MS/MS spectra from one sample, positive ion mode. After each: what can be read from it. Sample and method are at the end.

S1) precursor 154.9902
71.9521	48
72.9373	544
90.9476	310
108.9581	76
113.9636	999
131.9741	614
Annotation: Reads as inorganic or metal-containing ion. Confidence 0.80. Eluted at 4.2 min.

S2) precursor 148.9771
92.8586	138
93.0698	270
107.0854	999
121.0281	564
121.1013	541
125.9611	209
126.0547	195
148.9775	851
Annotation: Reads as inorganic or metal-containing ion. A better scan would help confirm this. Confidence 0.77. Eluted at 4.3 min.

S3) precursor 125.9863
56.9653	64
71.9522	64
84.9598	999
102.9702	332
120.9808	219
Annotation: Reads as calcium adduct ion (CaC3H4NO2+). Confidence 0.65. Eluted at 4.2 min.

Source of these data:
Acquired on: Q Exactive
This injection: run type: standard; method: C18 reverse phase, positive ESI, Q Exactive
Title: ONR Primary Bile acids
